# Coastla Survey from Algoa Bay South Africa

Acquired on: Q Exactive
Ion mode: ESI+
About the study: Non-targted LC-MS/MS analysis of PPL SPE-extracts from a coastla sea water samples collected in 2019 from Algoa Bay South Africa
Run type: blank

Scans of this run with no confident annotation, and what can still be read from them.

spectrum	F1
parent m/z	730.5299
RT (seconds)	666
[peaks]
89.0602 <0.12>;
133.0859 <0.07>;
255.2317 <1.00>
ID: [M+NH4]+ of C36H72O13; probably CCCCCCCCCCCCCC(=O)OCCOCCOCCOCCOCCOCCOCCOCCOCCOCCOCCO or a near isomer. Likely class: Fatty Acyls.
Structure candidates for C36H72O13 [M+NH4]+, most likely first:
  CCCCCCCCCCCCCC(=O)OCCOCCOCCOCCOCCOCCOCCOCCOCCOCCOCCO (75%)
  none of these (25%)
Annotated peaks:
  89.0602: C4H9O2+
  133.0859: C6H13O3+
  255.2317: C16H31O2+

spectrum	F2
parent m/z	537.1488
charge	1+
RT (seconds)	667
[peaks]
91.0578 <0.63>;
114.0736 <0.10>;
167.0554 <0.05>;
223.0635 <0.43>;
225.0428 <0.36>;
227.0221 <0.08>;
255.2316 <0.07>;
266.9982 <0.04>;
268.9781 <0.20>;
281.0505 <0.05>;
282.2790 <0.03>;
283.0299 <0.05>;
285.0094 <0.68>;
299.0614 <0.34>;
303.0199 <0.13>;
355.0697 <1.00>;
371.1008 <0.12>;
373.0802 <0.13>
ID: Likely siloxane background ion.

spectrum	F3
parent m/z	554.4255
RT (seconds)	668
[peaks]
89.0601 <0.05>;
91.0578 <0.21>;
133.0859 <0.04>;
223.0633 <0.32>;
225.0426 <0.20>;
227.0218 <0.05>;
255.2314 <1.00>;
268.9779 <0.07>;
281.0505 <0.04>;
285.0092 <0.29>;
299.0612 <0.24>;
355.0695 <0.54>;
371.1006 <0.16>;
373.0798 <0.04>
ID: Likely siloxane background ion.

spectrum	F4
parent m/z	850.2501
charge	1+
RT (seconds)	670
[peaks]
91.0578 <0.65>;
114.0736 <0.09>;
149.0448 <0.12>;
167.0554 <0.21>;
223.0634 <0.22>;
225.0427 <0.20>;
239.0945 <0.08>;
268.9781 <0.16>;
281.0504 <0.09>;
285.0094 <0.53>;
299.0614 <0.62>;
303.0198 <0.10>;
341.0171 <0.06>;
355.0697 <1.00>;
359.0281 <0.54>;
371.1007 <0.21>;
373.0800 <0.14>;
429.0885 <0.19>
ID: Likely siloxane background ion.

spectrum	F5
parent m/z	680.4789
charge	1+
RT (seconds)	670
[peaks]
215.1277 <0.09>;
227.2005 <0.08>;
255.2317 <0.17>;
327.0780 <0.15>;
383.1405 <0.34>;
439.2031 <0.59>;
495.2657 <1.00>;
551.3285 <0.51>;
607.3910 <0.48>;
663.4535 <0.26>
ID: Likely Tris(2,4-di-tert-butylphenyl)phosphate, CC(C)(C)c1ccc(OP(=O)(Oc2ccc(C(C)(C)C)cc2C(C)(C)C)Oc2ccc(C(C)(C)C)cc2C(C)(C)C)c(C(C)(C)C)c1 (C42H63O4P, [M+NH4]+). Likely class: Organic phosphoric acids and derivatives.
Structure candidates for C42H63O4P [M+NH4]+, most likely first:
  Tris(2,4-di-tert-butylphenyl)phosphate, CC(C)(C)c1ccc(OP(=O)(Oc2ccc(C(C)(C)C)cc2C(C)(C)C)Oc2ccc(C(C)(C)C)cc2C(C)(C)C)c(C(C)(C)C)c1 (83%)
  none of these (17%)
Annotated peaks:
  327.0780: C18H16O4P+
  383.1405: C22H24O4P+
  439.2031: C26H32O4P+
  495.2657: C30H40O4P+
  551.3285: C34H48O4P+
  607.3910: C38H56O4P+
  663.4535: C42H64O4P+

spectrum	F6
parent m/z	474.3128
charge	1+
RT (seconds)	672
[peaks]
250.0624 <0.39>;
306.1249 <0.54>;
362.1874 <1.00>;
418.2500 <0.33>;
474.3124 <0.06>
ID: Best ion formula, uncertain: C28H45NO3P+. Likely class: Benzene and substituted derivatives.
Structure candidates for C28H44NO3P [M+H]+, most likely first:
  CC(C)(C)c1ccc(OP(N)(=O)Oc2ccc(C(C)(C)C)cc2C(C)(C)C)c(C(C)(C)C)c1 (in silico) (18%)
  none of these (82%)
Annotated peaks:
  306.1249: C16H21NO3P+
  362.1874: C20H29NO3P+
  418.2500: C24H37NO3P+
  474.3124: precursor

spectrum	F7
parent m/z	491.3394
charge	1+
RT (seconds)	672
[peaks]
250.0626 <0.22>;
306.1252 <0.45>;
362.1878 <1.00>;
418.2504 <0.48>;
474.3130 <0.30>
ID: Best ion formula, uncertain: C28H48N2O3P+. Another ion of the same compound would help confirm this.
Annotated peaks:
  250.0626: C12H13NO3P+
  306.1252: C16H21NO3P+
  362.1878: C20H29NO3P+
  418.2504: C24H37NO3P+
  474.3130: C28H45NO3P+

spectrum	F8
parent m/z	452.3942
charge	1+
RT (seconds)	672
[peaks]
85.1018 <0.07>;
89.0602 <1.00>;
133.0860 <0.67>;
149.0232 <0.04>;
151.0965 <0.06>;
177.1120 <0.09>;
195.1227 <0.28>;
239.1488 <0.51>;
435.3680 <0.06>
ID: [M+NH4]+ of C24H50O6; probably CCCCCCCCCCCCCCOCCOCCOCCOCCOCCO or a near isomer.
Structure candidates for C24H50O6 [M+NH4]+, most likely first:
  CCCCCCCCCCCCCCOCCOCCOCCOCCOCCO (74%)
  none of these (26%)
Annotated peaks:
  85.1018: C6H13+
  151.0965: C6H15O4+
  195.1227: C8H19O5+
  239.1488: C10H23O6+
  435.3680: C24H51O6+

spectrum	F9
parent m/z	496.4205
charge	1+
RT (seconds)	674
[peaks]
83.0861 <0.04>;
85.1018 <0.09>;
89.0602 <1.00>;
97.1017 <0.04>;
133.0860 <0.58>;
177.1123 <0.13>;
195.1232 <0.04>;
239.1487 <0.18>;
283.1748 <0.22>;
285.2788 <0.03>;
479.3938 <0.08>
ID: [M+NH4]+ of C26H54O7; a weak lead is 3,6,9,12,15,18-Hexaoxadotriacontan-1-ol, CCCCCCCCCCCCCCOCCOCCOCCOCCOCCOCCO or something close to it. Likely class: Organooxygen compounds.
Structure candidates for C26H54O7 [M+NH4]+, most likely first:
  3,6,9,12,15,18-Hexaoxadotriacontan-1-ol, CCCCCCCCCCCCCCOCCOCCOCCOCCOCCOCCO (59%)
  none of these (41%)
Annotated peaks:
  83.0861: C6H11+
  85.1018: C6H13+
  97.1017: C7H13+
  239.1487: C10H23O6+
  283.1748: C12H27O7+
  479.3938: C26H55O7+

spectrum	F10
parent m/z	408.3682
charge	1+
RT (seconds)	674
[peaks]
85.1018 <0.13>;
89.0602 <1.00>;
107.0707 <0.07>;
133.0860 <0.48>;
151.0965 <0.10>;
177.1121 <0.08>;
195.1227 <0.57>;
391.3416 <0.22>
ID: [M+NH4]+ of C22H46O5; a weak lead is 2-[2-[2-(2-tetradecoxyethoxy)ethoxy]ethoxy]ethanol, CCCCCCCCCCCCCCOCCOCCOCCOCCO or something close to it. Likely class: Organooxygen compounds.
Structure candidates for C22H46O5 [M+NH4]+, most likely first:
  2-[2-[2-(2-tetradecoxyethoxy)ethoxy]ethoxy]ethanol, CCCCCCCCCCCCCCOCCOCCOCCOCCO (69%)
  none of these (31%)
Annotated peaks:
  85.1018: C6H13+
  107.0707: C4H11O3+
  151.0965: C6H15O4+
  195.1227: C8H19O5+
  391.3416: C22H47O5+

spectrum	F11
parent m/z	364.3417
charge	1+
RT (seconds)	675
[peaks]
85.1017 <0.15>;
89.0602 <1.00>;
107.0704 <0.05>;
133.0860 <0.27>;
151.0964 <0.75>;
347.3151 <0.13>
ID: [M+NH4]+ of C20H42O4; a weak lead is 2-[2-(2-tetradecoxyethoxy)ethoxy]ethanol, CCCCCCCCCCCCCCOCCOCCOCCO or something close to it. Likely class: Organooxygen compounds.
Structure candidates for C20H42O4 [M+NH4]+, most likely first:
  2-[2-(2-tetradecoxyethoxy)ethoxy]ethanol, CCCCCCCCCCCCCCOCCOCCOCCO (61%)
  none of these (39%)
Annotated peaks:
  85.1017: C6H13+
  107.0704: C4H11O3+
  151.0964: C6H15O4+
  347.3151: C20H43O4+

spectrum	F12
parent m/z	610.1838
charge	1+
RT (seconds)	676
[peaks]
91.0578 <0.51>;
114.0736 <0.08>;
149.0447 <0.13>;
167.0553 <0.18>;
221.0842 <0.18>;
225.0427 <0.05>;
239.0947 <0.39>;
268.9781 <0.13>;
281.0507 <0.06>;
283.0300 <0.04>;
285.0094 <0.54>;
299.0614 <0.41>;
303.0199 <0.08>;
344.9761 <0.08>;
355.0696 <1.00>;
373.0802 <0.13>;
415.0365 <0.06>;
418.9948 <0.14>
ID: Likely siloxane background ion.

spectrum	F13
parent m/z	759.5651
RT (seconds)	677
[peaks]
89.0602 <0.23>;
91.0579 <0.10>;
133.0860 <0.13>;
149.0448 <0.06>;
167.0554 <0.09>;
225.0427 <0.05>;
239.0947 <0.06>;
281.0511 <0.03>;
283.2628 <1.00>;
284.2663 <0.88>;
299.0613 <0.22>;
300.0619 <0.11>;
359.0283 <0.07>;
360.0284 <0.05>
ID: By mass alone: 149.0448 C5H9O5+, 133.0860 C6H13O3+, 89.0602 C4H9O2+.

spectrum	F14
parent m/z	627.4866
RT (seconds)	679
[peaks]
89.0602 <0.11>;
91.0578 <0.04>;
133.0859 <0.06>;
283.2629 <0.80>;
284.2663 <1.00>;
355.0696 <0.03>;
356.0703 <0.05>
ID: Likely siloxane background ion.

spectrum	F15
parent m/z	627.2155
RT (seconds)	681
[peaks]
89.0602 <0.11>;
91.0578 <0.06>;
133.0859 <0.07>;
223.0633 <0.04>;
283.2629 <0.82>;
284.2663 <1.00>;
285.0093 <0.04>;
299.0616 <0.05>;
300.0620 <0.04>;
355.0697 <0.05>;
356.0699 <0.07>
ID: By mass alone: 133.0859 C6H13O3+, 89.0602 C4H9O2+.
